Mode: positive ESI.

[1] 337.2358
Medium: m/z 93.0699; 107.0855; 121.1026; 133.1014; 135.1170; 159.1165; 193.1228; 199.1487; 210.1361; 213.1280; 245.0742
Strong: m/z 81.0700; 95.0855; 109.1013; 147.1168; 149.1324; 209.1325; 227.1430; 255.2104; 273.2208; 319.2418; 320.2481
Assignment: Likely formula C20H32O4 ([M+H]+, ion C20H33O4+). This scan alone may not settle the call. (p = 0.76). tR 259 s.
Annotated peaks: 81.0700 C6H9+ | 93.0699 C7H9+ | 95.0855 C7H11+ | 107.0855 C8H11+ | 109.1013 C8H13+ | 133.1014 C10H13+ | 135.1170 C10H15+ | 147.1168 C11H15+ | 149.1324 C11H17+ | 159.1165 C12H15+ | 193.1228 C12H17O2+ | 255.2104 C19H27+ (CH6O4 lost) | 273.2208 C19H29O+ (CH2O2 + H2O lost)
Ranked candidates for C20H32O4 [M+H]+: C=C1CCC2C(C)(C(=O)O)CCCC2(C)C1CCC(=CCO)CO 0.08 | CC12CCC3(C1)C(O)CC1C(C)(C(=O)O)CCCC1(C)C3C(O)C2 0.06 | CC12CCC3C4(C)CCCC(C)(C(=O)O)C4CC(O)C3(CC1O)C2 0.06 | something else 0.80

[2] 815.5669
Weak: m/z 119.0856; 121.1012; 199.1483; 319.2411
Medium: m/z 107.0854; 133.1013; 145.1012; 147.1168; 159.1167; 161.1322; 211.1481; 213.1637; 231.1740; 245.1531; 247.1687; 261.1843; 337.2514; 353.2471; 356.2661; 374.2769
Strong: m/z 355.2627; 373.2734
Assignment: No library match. No formula scored well. By mass alone: 161.1322 C12H17+, 159.1167 C12H15+, 147.1168 C11H15+, 145.1012 C11H13+, 133.1013 C10H13+, 107.0854 C8H11+. tR 257 s.

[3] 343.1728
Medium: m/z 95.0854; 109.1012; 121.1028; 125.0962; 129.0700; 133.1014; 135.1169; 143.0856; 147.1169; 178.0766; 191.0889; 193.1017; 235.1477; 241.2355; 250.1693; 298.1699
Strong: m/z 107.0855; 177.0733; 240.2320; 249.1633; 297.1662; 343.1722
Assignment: Tentative composition C21H27O2S+. (p = 0.58). tR 259 s.
Annotated peaks: 95.0854 C7H11+ | 107.0855 C8H11+ | 109.1012 C8H13+ | 125.0962 C8H13O+ | 129.0700 C10H9+ | 133.1014 C10H13+ | 135.1169 C10H15+ | 143.0856 C11H11+ | 147.1169 C11H15+ | 177.0733 C11H13S+ | 191.0889 C12H15S+ | 193.1017 C15H13+ | 235.1477 C18H19+ | 249.1633 C19H21+ (C2H6O2S lost) | 297.1662 C20H25S+ (CH2O2 lost) | 343.1722 C21H27O2S+ precursor

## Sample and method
Sample origin: Mus musculus
Acquired on: Q Exactive
Time: age 11 weeks
Method: RPLC positive mode Q Exactive
Health: healthy
Genotype: Ldlr knockout
Treatment: air (control)
Medium: high-fat diet
Material: feces
Data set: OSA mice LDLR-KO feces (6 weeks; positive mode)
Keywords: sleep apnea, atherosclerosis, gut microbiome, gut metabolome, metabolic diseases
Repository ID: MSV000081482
